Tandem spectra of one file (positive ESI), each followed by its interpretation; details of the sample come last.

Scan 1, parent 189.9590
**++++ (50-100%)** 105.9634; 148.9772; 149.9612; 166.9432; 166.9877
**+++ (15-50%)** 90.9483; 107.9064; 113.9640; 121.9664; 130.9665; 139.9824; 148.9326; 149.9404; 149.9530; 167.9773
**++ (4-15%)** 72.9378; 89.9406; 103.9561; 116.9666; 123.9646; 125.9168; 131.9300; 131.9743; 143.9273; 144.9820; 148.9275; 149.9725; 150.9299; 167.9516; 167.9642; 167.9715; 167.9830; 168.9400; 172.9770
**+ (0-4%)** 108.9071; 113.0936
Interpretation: Likely inorganic or metal-containing ion. It comes off at 73 s.

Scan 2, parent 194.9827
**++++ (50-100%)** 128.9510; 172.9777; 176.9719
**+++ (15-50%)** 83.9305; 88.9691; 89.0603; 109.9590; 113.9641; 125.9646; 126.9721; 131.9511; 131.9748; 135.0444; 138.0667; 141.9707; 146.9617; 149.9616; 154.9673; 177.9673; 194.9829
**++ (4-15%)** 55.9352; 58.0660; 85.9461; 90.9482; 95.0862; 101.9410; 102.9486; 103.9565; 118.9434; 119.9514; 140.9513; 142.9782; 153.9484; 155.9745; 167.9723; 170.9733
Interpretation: Likely inorganic or metal-containing ion. It comes off at 93 s.

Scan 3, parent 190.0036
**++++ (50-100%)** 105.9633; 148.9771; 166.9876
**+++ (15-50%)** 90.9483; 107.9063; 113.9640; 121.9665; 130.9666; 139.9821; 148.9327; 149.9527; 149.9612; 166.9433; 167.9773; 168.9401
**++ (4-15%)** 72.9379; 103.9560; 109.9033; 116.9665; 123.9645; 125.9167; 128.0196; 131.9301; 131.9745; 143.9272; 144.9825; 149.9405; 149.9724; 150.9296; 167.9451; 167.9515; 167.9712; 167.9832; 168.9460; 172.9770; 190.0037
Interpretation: Likely inorganic or metal-containing ion. It comes off at 54 s.

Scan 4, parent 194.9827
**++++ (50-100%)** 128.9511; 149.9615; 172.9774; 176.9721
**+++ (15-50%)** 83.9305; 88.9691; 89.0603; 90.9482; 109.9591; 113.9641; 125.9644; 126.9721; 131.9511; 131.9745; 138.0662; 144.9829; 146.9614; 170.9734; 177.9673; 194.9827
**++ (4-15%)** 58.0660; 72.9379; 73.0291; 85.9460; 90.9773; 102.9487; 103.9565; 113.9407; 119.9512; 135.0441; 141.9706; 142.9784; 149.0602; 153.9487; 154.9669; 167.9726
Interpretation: Likely inorganic or metal-containing ion. It comes off at 72 s.

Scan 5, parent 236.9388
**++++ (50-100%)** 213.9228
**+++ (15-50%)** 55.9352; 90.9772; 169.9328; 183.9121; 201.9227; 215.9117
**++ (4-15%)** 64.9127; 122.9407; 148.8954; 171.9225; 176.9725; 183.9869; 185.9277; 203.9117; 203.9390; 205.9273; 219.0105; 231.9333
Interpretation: Likely inorganic or metal-containing ion. It comes off at 97 s.

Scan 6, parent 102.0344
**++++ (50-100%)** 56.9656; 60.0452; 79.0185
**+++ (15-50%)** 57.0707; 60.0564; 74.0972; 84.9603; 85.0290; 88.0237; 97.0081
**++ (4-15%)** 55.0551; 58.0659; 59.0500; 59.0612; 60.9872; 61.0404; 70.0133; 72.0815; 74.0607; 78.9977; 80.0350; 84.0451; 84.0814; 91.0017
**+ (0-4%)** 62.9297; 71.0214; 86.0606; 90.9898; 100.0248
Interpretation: Unknown. It comes off at 63 s.

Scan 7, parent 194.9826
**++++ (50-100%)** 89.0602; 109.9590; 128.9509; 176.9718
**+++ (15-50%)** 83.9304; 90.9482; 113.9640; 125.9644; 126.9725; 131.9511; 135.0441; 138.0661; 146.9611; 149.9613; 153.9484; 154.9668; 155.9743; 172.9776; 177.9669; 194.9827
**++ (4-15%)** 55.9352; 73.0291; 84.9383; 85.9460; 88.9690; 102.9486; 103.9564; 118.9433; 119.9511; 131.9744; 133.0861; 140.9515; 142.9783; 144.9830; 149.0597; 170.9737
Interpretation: Likely inorganic or metal-containing ion. It comes off at 8 s.

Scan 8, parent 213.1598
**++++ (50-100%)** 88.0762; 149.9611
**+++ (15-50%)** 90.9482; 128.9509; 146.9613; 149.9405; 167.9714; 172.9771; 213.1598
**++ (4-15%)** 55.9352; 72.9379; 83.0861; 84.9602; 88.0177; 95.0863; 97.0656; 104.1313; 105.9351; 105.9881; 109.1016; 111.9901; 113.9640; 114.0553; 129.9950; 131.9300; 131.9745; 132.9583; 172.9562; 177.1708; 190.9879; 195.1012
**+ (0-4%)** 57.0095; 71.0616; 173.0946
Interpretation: Best ion formula, uncertain: C11H21N2O2+. Some main peaks are unassigned, so the spectrum may be mixed. It comes off at 34 s.

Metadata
Mass spectrometer: Q Exactive
Study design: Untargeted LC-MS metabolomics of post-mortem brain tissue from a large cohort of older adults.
Run details: run type: blank
Study: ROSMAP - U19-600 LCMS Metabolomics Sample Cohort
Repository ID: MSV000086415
